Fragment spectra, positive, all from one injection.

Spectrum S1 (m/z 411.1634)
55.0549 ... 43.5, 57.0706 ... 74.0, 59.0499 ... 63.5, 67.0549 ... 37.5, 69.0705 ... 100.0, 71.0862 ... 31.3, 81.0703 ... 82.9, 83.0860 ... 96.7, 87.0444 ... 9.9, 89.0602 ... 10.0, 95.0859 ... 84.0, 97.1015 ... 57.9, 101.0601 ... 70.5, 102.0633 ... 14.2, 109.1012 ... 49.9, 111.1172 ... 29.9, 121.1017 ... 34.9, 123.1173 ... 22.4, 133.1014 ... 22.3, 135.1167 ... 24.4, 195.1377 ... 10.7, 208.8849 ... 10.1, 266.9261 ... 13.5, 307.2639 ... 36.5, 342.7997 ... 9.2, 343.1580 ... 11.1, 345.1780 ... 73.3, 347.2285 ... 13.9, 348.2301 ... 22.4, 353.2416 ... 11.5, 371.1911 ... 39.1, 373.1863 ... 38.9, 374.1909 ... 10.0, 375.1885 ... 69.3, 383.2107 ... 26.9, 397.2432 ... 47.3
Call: Neutral losses: HCl to 375.1885. By mass alone: 135.1167 C10H15+, 133.1014 C10H13+, 123.1173 C9H15+, 121.1017 C9H13+, 111.1172 C8H15+, 109.1012 C8H13+, 101.0601 C5H9O2+, 97.1015 C7H13+, 95.0859 C7H11+, 89.0602 C4H9O2+, 87.0444 C4H7O2+, 83.0860 C6H11+, 81.0703 C6H9+, 71.0862 C5H11+, 69.0705 C5H9+, 67.0549 C5H7+, 59.0499 C3H7O+, 57.0706 C4H9+, 55.0549 C4H7+. Candidate ion formulas, none certain: C20H27O9+, score 0.11. tR 36.5 min.

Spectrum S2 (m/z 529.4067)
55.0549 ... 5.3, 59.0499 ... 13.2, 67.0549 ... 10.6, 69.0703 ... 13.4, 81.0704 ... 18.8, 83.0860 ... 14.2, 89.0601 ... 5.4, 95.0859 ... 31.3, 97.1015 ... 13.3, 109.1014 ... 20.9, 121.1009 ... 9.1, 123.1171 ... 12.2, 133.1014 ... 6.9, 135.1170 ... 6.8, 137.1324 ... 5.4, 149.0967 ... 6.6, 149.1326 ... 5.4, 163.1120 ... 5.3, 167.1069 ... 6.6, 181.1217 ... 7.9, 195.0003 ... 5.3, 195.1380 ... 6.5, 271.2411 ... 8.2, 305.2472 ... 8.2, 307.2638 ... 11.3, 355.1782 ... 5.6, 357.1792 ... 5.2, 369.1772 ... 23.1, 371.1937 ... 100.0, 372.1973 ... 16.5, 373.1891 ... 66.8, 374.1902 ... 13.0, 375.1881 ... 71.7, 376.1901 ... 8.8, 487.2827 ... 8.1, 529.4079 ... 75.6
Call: By mass alone: 163.1120 C11H15O+, 149.1326 C11H17+, 149.0967 C10H13O+, 137.1324 C10H17+, 135.1170 C10H15+, 133.1014 C10H13+, 123.1171 C9H15+, 109.1014 C8H13+, 97.1015 C7H13+, 95.0859 C7H11+, 89.0601 C4H9O2+, 83.0860 C6H11+, 81.0704 C6H9+, 69.0703 C5H9+, 67.0549 C5H7+, 59.0499 C3H7O+, 55.0549 C4H7+. tR 36.5 min.

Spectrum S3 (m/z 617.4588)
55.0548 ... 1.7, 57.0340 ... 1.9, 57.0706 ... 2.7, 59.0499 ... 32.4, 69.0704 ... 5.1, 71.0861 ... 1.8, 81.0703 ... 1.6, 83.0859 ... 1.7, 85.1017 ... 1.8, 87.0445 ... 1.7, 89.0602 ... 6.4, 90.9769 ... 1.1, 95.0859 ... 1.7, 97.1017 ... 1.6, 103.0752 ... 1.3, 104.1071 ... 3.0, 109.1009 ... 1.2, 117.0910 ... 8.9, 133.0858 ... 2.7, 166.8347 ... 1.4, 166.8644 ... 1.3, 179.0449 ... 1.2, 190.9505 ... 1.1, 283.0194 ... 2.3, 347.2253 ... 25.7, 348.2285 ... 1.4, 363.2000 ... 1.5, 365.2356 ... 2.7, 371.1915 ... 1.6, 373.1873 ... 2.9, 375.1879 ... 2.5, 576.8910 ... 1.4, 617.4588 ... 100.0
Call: By mass alone: 117.0910 C6H13O2+, 104.1071 C5H14NO+, 95.0859 C7H11+, 89.0602 C4H9O2+, 87.0445 C4H7O2+, 85.1017 C6H13+, 83.0859 C6H11+, 71.0861 C5H11+, 69.0704 C5H9+, 59.0499 C3H7O+, 57.0706 C4H9+, 57.0340 C3H5O+, 55.0548 C4H7+. tR 36.5 min.

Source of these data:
Organism or sample type: Bathymodiolus puteoserpentis
Instrument: Q Exactive
Preparation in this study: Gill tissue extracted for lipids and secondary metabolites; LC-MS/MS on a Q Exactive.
This injection: material: gill tissue
Study: Bathymodiolus comp
